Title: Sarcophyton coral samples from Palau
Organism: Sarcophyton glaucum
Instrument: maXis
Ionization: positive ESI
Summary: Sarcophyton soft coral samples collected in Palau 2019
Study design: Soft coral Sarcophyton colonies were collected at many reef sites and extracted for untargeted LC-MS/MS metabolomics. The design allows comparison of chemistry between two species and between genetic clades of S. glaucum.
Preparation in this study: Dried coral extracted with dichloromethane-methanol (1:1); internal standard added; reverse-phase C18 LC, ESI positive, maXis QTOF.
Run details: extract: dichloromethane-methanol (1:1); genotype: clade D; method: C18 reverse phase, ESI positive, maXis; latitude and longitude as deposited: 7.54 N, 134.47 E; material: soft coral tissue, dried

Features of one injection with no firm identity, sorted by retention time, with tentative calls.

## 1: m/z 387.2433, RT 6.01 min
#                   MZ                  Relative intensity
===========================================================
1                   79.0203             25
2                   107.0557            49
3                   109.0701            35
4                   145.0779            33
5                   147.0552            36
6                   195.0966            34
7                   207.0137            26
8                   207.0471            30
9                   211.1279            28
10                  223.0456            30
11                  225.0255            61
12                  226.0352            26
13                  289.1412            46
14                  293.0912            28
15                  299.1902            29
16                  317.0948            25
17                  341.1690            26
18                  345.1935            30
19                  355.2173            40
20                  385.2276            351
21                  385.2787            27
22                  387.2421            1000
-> Neutral losses: CH4O to 355.2173.

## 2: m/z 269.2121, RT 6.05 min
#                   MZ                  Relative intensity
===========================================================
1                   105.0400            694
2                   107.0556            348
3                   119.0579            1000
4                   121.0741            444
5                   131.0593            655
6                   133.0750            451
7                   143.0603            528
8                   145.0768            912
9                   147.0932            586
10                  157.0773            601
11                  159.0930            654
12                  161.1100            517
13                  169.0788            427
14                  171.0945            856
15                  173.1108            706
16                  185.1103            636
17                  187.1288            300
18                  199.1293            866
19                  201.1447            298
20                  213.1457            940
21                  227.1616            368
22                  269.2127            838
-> No annotation.

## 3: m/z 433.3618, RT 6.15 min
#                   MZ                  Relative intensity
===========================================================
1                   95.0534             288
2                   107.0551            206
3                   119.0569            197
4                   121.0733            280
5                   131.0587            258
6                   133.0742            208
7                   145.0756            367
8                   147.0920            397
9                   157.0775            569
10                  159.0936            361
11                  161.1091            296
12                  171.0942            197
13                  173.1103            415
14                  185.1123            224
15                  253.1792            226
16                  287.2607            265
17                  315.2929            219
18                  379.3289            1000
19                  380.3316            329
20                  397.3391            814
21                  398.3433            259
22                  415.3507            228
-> Neutral losses: H2O to 415.3507, 2 H2O to 397.3391, 3 H2O to 379.3289.

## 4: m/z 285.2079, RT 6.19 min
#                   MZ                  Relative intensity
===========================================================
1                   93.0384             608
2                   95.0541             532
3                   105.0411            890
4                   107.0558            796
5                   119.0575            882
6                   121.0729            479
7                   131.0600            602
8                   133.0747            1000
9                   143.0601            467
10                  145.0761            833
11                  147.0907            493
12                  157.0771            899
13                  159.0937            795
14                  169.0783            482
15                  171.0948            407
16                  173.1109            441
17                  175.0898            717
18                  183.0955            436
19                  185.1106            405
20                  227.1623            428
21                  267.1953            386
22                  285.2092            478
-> Low-mass fragments fit 143.0601 C9H7N2+.

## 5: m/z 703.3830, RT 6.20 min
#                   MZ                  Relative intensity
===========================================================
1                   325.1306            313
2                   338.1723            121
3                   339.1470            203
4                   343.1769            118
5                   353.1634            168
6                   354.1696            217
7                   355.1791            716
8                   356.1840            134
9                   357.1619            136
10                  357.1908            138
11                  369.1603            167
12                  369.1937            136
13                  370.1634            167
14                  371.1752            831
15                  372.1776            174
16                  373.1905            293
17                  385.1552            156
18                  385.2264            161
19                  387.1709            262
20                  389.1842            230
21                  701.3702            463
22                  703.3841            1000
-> Ranked ion formulas (unconfirmed): C34H59N2O11S+ (score 0.11, explains 100%).

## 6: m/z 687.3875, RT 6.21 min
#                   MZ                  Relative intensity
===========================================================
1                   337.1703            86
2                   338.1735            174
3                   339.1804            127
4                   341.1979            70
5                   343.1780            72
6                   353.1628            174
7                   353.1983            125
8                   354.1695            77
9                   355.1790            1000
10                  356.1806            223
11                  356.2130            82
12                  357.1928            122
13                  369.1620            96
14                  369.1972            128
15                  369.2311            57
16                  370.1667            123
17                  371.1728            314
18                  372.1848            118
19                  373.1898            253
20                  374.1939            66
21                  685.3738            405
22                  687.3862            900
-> Ranked ion formulas (unconfirmed): C34H59N2O10S+ (score 0.08, explains 100%).

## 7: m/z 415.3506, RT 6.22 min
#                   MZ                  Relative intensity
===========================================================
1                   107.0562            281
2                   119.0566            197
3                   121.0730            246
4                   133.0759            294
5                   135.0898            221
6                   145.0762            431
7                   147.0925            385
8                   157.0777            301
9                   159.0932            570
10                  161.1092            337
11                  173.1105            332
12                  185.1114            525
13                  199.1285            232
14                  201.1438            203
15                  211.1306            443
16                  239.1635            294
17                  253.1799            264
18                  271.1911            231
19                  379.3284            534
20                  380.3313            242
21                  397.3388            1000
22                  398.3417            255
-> Neutral losses: H2O to 397.3388, 2 H2O to 379.3284. Low-mass fragments fit 133.0759 C8H9N2+.

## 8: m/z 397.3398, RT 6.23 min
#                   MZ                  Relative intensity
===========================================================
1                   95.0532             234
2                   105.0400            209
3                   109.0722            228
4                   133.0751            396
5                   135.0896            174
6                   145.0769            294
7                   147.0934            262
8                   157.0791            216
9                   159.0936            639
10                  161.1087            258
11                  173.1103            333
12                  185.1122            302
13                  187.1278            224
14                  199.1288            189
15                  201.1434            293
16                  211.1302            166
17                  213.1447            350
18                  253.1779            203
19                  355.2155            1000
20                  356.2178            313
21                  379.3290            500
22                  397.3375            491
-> Neutral losses: H2O to 379.3290.

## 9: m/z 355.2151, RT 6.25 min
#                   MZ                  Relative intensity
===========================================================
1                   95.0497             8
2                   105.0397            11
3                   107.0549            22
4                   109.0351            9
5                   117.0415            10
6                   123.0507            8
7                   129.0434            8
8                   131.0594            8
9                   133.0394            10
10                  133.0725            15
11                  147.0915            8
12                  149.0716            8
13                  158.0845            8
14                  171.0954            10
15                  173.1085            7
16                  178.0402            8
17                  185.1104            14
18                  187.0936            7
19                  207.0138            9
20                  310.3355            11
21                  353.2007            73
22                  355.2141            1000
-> Low-mass fragments fit 95.0497 C6H7O+.

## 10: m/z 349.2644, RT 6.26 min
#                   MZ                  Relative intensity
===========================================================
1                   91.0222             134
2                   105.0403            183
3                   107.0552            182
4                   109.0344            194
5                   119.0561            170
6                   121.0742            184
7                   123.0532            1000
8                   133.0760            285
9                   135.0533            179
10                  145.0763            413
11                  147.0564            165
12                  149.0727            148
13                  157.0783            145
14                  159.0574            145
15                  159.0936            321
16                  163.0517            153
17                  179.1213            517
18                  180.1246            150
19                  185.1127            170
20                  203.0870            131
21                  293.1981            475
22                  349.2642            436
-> Low-mass fragments fit 133.0760 C8H9N2+.

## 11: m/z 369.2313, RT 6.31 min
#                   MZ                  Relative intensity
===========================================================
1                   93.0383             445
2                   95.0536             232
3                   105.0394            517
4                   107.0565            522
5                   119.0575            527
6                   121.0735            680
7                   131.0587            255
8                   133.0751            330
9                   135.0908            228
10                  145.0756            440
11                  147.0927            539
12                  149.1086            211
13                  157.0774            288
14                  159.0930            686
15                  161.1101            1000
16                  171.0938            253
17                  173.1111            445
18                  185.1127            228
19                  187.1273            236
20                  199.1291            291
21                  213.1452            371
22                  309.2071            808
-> Unknown.

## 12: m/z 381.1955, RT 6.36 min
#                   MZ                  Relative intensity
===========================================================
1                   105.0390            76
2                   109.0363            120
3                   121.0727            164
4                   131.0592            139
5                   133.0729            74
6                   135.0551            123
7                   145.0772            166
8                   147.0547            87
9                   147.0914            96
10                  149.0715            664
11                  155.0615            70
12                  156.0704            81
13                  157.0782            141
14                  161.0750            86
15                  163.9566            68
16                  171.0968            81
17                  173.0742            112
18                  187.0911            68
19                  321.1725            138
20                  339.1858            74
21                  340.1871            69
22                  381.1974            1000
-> Neutral losses: C2H4O2 to 321.1725.

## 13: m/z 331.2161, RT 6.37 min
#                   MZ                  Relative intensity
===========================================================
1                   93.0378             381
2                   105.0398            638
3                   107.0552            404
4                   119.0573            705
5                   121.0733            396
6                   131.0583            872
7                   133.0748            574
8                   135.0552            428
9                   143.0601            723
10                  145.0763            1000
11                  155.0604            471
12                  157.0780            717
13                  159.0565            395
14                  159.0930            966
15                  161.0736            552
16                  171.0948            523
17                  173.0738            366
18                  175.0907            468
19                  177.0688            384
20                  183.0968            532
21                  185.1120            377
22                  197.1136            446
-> Low-mass fragments fit 143.0601 C9H7N2+.

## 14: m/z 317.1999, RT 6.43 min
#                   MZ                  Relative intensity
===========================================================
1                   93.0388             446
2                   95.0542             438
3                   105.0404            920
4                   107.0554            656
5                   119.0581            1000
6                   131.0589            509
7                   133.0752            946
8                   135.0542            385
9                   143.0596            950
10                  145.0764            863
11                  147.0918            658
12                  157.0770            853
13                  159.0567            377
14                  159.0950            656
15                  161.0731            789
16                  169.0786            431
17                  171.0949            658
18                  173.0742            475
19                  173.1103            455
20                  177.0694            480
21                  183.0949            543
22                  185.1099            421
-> Not annotated.

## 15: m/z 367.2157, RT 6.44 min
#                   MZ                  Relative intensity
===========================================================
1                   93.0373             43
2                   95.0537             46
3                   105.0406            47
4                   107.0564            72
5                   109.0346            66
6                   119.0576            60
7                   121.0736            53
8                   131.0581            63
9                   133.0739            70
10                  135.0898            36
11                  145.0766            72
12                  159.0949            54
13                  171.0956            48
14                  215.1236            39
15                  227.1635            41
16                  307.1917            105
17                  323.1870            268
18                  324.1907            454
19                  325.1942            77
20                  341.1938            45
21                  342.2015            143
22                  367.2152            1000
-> No confident match or formula.

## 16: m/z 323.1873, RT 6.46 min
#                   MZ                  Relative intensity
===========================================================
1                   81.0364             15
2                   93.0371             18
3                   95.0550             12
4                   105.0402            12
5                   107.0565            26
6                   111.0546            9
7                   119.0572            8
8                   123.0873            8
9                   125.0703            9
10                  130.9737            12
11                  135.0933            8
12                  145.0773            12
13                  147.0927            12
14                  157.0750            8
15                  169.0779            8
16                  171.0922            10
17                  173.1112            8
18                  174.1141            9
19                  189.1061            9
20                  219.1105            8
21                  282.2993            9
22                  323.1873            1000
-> Low-mass fragments fit 171.0922 C11H11N2+.

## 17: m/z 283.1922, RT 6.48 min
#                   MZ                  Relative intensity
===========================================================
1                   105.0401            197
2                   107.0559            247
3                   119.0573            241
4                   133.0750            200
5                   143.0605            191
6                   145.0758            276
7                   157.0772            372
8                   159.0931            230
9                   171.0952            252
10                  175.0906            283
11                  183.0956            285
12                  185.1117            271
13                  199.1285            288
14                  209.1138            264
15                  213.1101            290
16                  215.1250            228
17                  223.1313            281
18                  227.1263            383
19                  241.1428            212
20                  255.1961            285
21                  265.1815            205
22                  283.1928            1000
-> Neutral losses: H2O to 265.1815, CO to 255.1961. Low-mass fragments fit 143.0605 C9H7N2+.

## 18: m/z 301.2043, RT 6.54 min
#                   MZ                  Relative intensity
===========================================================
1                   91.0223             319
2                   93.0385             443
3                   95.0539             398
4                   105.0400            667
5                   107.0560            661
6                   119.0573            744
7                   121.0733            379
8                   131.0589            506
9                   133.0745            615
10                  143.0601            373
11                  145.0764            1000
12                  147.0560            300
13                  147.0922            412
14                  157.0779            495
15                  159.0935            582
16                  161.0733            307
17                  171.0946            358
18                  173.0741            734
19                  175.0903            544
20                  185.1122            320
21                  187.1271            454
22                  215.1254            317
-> Unassigned.

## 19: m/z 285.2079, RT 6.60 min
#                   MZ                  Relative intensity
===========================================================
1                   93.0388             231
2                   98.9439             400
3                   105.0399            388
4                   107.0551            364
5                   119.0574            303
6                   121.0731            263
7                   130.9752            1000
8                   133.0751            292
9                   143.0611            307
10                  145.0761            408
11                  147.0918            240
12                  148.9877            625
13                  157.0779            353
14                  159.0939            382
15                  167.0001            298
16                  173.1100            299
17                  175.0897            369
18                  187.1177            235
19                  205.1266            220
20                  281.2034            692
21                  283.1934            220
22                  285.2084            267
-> Unknown.

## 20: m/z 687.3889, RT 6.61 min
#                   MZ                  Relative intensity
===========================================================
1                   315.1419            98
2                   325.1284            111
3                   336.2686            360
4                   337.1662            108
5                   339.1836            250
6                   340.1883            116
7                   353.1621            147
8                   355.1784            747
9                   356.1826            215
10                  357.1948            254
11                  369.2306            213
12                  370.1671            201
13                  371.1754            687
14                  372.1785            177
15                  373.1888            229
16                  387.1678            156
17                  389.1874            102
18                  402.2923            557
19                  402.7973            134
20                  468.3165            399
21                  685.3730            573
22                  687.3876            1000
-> Ranked ion formulas (unconfirmed): C34H59N2O10S+ (score 0.10, explains 96%).

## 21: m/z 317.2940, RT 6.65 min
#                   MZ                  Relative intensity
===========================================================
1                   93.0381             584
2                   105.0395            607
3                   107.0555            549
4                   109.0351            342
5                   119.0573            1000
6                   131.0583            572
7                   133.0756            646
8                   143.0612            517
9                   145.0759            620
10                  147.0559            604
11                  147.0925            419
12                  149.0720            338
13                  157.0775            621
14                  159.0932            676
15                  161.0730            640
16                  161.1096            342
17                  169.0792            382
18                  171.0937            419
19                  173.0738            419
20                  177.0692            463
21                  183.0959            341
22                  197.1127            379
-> Low-mass fragments fit 133.0756 C8H9N2+.

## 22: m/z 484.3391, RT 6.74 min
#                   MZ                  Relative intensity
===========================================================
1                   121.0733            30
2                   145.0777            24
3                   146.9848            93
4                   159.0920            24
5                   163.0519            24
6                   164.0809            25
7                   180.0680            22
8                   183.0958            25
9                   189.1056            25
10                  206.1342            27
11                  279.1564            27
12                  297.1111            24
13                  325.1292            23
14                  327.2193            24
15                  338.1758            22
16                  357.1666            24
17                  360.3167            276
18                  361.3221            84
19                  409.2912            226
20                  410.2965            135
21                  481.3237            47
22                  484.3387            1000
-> Unassigned.
